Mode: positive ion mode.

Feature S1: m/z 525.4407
{82.072, 45}|{83.084, 45}|{84.044, 55} C4H6NO+|
{94.064, 201} C6H8N+|{95.066, 55}|{116.050, 78} C8H6N+|
{117.056, 91}|{118.067, 68}|{122.094, 68}|
{130.064, 219} C9H8N+|{132.044, 175} C8H6NO+|{132.078, 296}|
{133.101, 46} C10H13+|{135.106, 54}|{142.065, 172}|
{148.072, 46}|{159.091, 590} C10H11N2+|{160.074, 704} C10H10NO+|
{161.079, 109}|{177.102, 527} C10H13N2O+|{242.245, 72} C15H32NO+|
{250.253, 124}|{262.253, 999}|{263.253, 336}|
{264.284, 51}|{280.263, 75}|{281.262, 52}|
{349.343, 45} C24H45O+|{486.465, 70}|{504.471, 227}|
{505.478, 145}|{506.485, 71}|{507.429, 268} C34H55N2O+ loss of H2O|
{508.436, 87}|{509.439, 75}|{525.441, 571} C34H57N2O2+ (precursor)
What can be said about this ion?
Ion C34H57N2O2+, likely [M+H]+ of C34H56N2O2; structure open. RT 532 s.

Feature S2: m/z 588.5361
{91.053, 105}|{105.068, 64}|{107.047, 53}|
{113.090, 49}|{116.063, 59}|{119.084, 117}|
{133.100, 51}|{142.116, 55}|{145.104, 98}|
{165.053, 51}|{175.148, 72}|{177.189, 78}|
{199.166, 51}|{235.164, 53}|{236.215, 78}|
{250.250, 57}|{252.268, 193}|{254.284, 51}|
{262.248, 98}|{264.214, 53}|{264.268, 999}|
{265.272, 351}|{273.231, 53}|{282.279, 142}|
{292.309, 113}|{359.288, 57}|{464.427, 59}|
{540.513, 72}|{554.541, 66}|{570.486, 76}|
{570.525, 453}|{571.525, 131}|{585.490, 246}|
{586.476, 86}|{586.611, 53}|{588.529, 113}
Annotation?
Ion C38H70NO3+, likely [M+H]+ of C38H69NO3; structure open. RT 560 s.

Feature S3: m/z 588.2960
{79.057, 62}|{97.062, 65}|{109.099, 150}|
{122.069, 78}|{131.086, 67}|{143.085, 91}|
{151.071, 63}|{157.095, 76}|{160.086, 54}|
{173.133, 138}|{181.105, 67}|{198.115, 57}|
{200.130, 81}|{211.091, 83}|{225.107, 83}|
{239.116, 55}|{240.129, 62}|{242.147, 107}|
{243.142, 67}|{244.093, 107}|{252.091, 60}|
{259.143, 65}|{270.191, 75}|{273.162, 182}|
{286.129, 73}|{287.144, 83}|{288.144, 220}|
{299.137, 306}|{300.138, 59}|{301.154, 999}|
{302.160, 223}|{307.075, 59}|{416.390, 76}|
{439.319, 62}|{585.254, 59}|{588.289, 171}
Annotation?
Small ions: 160.086 C9H10N3+, 143.085 C11H11+. No confident formula. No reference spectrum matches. RT 458 s.

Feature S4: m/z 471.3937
{115.052, 70}|{118.062, 54}|{130.064, 122} C9H8N+|
{131.061, 62}|{132.044, 260} C8H6NO+|{132.082, 102}|
{142.060, 133}|{148.072, 49}|{159.091, 567} C10H11N2+|
{160.076, 999} C10H10NO+|{161.078, 92}|{177.099, 518}|
{178.109, 58}|{295.292, 51}|{453.383, 264} C30H49N2O+ loss of H2O|
{453.446, 32}|{454.377, 48}|{468.456, 51}|
{471.395, 397} C30H51N2O2+ (precursor)
What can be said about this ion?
Tentatively N-arachinoyl-5-hydroxytryptamide, CCCCCCCCCCCCCCCCCCCC(=O)NCCc1c[nH]c2ccc(O)cc12 or a related isomer (C30H50N2O2, [M+H]+). A better scan would help confirm this. RT 494 s.
Chance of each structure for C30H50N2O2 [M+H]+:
  N-arachinoyl-5-hydroxytryptamide, CCCCCCCCCCCCCCCCCCCC(=O)NCCc1c[nH]c2ccc(O)cc12, p=0.46
  not listed, p=0.54

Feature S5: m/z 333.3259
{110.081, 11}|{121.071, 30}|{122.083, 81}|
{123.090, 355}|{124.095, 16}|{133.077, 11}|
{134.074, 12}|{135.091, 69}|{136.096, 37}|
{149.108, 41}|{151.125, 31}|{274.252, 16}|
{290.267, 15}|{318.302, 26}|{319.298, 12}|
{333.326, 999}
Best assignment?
Small ions: 135.091 C8H11N2+. No confident formula. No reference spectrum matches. RT 538 s.

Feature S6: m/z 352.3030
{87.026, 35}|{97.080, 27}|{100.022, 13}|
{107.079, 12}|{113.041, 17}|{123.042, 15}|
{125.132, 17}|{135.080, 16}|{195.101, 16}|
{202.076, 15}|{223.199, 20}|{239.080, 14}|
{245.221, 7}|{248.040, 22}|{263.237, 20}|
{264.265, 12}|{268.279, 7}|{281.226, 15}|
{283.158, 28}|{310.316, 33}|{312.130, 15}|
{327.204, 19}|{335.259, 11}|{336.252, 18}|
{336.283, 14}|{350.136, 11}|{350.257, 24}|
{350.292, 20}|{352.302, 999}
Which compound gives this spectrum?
Small ions: 135.080 C9H11O+, 125.132 C9H17+. No confident formula. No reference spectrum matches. RT 520 s.

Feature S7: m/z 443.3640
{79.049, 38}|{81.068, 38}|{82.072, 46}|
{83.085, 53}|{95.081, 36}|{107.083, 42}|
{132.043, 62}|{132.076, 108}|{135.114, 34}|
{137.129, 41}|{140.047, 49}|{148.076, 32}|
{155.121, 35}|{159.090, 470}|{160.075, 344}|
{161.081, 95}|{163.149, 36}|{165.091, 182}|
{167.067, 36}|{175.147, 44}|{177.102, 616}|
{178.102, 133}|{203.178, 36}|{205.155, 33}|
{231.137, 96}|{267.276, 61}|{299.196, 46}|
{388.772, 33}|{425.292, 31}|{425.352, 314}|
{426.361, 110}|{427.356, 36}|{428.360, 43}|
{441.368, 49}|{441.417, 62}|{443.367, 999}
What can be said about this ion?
Neutral losses: H2O to 425.352. Small ions: 159.090 C10H11N2+, 83.085 C6H11+. Often a marker: 159.090 (tryptophan immonium); isomers are possible. No confident formula. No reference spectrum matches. RT 458 s.

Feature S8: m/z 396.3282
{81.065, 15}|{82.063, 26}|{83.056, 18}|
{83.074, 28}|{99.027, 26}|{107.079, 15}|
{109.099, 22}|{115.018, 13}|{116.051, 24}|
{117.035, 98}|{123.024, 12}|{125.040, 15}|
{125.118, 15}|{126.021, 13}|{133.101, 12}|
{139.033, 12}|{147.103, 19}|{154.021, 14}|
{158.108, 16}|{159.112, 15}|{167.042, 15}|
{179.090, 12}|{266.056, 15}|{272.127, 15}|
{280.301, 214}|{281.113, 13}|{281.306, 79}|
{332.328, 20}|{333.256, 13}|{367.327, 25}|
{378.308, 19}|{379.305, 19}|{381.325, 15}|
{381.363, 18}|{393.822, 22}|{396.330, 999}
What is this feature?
Small ions: 133.101 C10H13+. No confident formula. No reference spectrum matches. RT 478 s.

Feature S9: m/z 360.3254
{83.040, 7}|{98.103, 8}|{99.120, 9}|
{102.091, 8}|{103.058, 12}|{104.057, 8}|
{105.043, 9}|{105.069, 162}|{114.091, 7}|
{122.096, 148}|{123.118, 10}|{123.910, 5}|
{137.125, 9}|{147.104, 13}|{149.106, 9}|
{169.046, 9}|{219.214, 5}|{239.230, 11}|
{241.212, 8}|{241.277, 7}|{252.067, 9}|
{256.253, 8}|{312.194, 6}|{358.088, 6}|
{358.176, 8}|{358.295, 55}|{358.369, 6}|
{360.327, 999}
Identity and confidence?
Small ions: 122.096 C8H12N+, 105.069 C8H9+, 105.043 C6H5N2+, 102.091 C5H12NO+. No confident formula. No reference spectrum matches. RT 448 s.

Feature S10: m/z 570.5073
{81.068, 31}|{109.100, 37}|{119.087, 37}|
{245.228, 36}|{262.254, 201}|{263.240, 62}|
{272.259, 93}|{280.262, 292} C18H34NO+|{281.272, 42}|
{298.275, 102}|{299.274, 43}|{314.267, 42} C18H36NO3+|
{316.281, 49}|{476.362, 35}|{516.472, 43}|
{534.489, 170}|{535.496, 59}|{552.497, 999} C34H66NO4+ loss of H2O|
{553.504, 308}|{554.509, 46}|{568.427, 86}|
{570.511, 377} C34H68NO5+ (precursor)
Identity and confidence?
Ion C34H68NO5+, likely [M+H]+ of C34H67NO5; structure open. A better scan would help confirm this. RT 506 s.

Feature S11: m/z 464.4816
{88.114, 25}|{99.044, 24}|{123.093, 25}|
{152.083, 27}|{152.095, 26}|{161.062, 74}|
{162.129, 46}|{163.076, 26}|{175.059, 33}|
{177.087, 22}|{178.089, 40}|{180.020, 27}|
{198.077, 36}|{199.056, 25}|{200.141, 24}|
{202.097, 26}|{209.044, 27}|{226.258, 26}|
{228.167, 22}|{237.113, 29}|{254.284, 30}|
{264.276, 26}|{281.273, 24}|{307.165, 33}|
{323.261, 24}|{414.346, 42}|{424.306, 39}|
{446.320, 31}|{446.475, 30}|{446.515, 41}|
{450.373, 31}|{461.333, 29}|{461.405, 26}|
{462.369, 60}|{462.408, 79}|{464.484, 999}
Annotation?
Small ions: 99.044 C5H7O2+. No confident formula. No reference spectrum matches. RT 526 s.

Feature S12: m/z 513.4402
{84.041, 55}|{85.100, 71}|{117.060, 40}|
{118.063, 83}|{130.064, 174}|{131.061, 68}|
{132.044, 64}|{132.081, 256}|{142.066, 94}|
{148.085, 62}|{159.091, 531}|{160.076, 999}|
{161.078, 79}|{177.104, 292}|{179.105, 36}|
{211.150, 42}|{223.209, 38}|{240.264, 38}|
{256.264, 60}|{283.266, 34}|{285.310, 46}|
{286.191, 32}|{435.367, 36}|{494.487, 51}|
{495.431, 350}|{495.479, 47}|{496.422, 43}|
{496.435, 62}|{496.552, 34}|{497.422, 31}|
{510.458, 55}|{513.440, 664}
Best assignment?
Small ions: 159.091 C10H11N2+, 132.081 C9H10N+, 130.064 C9H8N+. Often a marker: 159.091 (tryptophan immonium), 130.064 (indole methylene); isomers are possible. No confident formula. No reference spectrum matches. RT 547 s.

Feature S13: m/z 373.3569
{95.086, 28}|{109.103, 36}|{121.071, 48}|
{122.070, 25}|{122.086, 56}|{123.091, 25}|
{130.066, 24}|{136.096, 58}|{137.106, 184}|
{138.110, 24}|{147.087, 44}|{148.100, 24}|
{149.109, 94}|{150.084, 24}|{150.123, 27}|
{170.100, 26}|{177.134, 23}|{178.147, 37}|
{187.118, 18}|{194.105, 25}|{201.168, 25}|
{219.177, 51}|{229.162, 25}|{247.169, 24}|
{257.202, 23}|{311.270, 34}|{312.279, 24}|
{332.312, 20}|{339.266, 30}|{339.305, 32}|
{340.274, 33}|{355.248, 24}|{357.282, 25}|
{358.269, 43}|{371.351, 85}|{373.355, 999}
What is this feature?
Small ions: 150.123 C5H16N3O2+, 137.106 C8H13N2+, 136.096 C5H14NO3+, 122.070 C6H8N3+. No confident formula. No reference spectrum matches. RT 564 s.

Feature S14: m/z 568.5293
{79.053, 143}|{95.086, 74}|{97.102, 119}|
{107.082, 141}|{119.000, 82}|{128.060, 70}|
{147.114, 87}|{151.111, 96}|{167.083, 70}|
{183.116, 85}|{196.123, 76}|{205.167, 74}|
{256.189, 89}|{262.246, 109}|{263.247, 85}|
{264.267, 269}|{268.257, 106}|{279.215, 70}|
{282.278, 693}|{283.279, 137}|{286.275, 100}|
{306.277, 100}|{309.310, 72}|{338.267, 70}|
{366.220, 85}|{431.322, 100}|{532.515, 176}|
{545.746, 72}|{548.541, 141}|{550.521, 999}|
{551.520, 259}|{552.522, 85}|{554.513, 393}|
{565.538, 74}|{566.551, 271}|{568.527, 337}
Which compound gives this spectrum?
The ion is C35H70NO4+. RT 530 s.

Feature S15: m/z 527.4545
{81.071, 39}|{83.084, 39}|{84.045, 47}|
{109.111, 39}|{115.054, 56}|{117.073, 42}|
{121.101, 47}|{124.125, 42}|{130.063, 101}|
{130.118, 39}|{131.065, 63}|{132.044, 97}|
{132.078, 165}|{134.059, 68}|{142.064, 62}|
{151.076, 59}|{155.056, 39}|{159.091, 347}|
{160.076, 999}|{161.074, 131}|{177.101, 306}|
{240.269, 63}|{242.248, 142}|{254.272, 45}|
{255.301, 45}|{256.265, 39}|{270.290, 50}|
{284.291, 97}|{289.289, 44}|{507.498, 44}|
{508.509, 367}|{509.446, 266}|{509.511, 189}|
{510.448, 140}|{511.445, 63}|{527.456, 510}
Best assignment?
Small ions: 159.091 C10H11N2+, 142.064 C10H8N+, 115.054 C9H7+. Often a marker: 159.091 (tryptophan immonium); isomers are possible. No confident formula. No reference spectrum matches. RT 565 s.

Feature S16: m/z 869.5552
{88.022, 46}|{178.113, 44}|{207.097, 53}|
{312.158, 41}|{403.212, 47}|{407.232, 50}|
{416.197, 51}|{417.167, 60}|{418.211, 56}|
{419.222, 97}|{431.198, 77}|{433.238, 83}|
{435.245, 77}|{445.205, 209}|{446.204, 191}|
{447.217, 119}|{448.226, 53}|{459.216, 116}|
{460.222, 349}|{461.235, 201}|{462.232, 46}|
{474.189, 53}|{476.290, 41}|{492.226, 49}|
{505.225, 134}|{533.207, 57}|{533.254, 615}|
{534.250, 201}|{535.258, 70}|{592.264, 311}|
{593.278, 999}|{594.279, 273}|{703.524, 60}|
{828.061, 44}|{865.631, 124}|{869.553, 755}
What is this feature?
Ion formula probably C55H73N4O5+. RT 569 s.

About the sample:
Sample origin: Homo sapiens
Mass spectrometer: maXis
This injection: method: reverse phase C18, ESI positive, maXis II; clinical group: healthy; extract: methanol-water (1:1); material: feces
Title: twin study
Tags: fecal, NAFLD, twins
Repository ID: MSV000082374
